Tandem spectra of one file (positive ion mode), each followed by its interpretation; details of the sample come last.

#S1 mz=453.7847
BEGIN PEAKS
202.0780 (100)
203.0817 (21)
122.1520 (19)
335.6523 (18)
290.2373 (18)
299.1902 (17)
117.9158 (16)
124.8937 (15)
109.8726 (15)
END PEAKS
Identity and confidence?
Likely inorganic or metal-containing ion. This scan alone may not settle the call. Confidence 0.78. Observed at 24.2 min. Collision energy 21.

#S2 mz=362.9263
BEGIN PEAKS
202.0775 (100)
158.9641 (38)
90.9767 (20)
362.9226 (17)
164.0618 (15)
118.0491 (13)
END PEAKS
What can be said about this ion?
Probably not a sample metabolite as such: salt cluster ion, C5H5O10Na6+. This scan alone may not settle the call. Confidence 0.85. Observed at 24.2 min. Collision energy 21.

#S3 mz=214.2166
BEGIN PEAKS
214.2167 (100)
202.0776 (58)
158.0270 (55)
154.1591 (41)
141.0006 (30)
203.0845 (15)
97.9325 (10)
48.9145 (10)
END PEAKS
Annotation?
Best ion formula, uncertain: C13H28NO+. Observed at 24.2 min. Collision energy 21.

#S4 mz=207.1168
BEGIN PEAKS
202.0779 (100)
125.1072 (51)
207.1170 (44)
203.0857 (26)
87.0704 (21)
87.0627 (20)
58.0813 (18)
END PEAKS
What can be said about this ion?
Best ion formula, uncertain: C16H15+. The spectrum may be mixed. Observed at 24.2 min. Collision energy 21.

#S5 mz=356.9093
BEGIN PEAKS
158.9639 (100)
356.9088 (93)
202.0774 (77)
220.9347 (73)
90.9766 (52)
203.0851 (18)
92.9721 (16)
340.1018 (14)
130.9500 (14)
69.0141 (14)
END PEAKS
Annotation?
Likely inorganic or metal-containing ion. Confidence 0.80. Observed at 24.2 min. Collision energy 21.

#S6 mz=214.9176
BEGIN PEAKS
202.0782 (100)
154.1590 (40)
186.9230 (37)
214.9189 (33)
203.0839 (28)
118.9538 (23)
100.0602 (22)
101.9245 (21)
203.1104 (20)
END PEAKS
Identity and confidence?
Mass differences fit CO to 186.9230. Observed at 24.2 min. Collision energy 21.

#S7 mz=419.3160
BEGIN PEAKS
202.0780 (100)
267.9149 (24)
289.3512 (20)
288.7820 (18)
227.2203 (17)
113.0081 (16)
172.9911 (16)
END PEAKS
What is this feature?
Best ion formula, uncertain: C26H43O4+. This scan alone may not settle the call. The spectrum may be mixed. Observed at 24.2 min. Collision energy 21.

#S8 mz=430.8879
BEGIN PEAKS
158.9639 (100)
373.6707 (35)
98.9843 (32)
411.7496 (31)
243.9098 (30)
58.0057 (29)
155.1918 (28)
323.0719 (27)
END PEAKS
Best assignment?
Likely inorganic or metal-containing ion. Confidence 0.65. The spectrum may be mixed. Observed at 24.2 min. Collision energy 21.

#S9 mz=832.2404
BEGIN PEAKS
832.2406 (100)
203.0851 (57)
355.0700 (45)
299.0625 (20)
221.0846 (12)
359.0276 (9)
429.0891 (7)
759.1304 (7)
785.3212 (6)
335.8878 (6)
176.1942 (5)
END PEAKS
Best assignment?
Likely siloxane background ion. Confidence 0.95. Observed at 24.3 min. Collision energy 21.

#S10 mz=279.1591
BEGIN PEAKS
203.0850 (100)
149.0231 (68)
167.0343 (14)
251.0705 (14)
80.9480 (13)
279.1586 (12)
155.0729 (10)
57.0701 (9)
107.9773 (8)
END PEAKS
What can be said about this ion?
The ion is C16H23O4+. This scan alone may not settle the call. Observed at 24.3 min. Collision energy 21.

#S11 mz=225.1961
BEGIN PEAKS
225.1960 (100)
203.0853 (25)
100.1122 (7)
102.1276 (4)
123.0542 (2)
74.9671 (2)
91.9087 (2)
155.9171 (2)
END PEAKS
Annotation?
The ion is C13H25N2O+. This scan alone may not settle the call. Observed at 24.3 min. Collision energy 21.

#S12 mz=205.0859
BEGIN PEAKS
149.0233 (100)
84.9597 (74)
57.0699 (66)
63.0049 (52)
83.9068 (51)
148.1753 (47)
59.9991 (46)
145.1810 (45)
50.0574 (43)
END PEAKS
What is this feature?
Best ion formula, uncertain: C12H13O3+. Observed at 24.3 min. Collision energy 21.

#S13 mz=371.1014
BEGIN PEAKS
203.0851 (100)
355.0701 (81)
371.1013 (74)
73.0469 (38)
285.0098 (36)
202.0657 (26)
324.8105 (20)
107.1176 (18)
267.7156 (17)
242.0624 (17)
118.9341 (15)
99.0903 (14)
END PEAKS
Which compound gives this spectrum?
Likely siloxane background ion. Confidence 0.95. Observed at 24.3 min. Collision energy 21.

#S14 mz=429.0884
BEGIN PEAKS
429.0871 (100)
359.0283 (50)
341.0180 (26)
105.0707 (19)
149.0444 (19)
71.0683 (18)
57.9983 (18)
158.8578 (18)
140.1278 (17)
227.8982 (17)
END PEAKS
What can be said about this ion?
Likely siloxane background ion. This scan alone may not settle the call. Confidence 0.93. The spectrum may be mixed. Observed at 24.3 min. Collision energy 21.

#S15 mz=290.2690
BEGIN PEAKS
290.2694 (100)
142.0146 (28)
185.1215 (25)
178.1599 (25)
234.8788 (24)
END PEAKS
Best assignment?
Best ion formula, uncertain: C16H36NO3+. Much of the strong signal is not assigned to this ion. Observed at 24.3 min. Collision energy 21.

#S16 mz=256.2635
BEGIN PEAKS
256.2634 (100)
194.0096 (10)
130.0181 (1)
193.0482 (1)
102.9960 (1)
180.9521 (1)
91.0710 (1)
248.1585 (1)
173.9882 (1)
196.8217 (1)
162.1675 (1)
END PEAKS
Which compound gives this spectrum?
Best ion formula, uncertain: C16H34NO+. Observed at 24.4 min. Collision energy 21.

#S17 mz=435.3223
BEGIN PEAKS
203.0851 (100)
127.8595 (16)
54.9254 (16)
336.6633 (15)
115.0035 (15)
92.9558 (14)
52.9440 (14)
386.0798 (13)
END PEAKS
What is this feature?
Candidate ion formulas, none certain: C25H43N2O4+, score 0.09. Observed at 24.4 min. Collision energy 21.

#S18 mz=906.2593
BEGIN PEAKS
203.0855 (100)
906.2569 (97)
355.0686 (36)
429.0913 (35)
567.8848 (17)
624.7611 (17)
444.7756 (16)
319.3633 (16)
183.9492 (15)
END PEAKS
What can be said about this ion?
Likely siloxane background ion. Confidence 0.95. Observed at 24.4 min. Collision energy 21.

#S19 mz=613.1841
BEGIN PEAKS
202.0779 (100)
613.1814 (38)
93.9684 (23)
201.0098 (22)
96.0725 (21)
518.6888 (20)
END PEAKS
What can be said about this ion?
Candidate ion formulas, none certain: C19H38N2O18P+, score 0.12. Observed at 24.4 min. Collision energy 21.

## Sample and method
Source: Homo sapiens; human cytomegalovirus
Instrument: Thermo Orbitrap Exploris 240
Study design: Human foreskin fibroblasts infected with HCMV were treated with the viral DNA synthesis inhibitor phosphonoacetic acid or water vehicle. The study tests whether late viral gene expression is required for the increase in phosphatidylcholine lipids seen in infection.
Material: cultured primary fibroblast cells
Strain: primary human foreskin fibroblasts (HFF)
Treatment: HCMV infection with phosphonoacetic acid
Dose: 100 ug/mL
Time: 72 hours post infection
Method: positive mode, reversed phase C18
Data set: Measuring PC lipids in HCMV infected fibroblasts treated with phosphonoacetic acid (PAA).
